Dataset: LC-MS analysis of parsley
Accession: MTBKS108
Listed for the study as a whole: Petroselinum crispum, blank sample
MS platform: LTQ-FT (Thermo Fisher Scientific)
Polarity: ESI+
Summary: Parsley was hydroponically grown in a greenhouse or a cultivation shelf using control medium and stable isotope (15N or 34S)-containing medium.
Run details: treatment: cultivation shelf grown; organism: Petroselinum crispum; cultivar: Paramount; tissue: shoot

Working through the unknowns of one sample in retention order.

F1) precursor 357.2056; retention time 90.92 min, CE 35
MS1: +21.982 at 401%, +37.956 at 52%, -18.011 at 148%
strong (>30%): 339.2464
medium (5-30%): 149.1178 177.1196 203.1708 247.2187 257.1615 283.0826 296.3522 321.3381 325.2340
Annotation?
Ion formula probably C22H29O4+. Much of the strong signal is not assigned to this ion.

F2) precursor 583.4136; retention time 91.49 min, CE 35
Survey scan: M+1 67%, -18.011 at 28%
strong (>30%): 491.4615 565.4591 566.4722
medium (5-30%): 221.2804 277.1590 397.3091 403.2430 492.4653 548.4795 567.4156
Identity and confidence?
Ion formula probably C40H55O3+. This ion alone may not settle the call. Much of the strong signal is not assigned to this ion.

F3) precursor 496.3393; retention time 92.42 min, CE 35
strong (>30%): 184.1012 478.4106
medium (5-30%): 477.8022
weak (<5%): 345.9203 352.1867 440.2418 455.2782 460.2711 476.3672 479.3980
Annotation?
Ion formula probably C24H51NO7P+. Much of the strong signal is not assigned to this ion.

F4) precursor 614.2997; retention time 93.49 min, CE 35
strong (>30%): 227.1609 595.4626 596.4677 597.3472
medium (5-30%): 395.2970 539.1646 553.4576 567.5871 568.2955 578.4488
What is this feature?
Formula: undetermined. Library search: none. The spectrum may be mixed.

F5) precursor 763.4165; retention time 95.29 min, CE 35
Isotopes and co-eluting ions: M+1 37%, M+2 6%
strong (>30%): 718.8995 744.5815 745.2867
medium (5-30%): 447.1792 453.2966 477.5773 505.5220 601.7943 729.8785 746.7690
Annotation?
Formula: undetermined. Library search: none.

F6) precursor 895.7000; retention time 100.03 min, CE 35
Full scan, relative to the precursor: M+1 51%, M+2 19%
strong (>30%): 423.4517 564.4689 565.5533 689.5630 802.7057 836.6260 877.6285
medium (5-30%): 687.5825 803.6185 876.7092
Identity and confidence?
Precursor loses C3H9N to 836.6260. Formula: undetermined. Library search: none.

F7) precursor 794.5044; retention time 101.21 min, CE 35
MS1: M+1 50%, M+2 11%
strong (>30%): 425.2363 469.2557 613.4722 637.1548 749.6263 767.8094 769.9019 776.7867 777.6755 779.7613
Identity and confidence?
Formula: undetermined. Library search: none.

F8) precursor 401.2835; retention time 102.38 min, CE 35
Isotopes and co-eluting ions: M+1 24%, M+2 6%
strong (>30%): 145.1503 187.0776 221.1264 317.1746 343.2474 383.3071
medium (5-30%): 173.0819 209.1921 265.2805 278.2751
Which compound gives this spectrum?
Formula: undetermined. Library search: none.
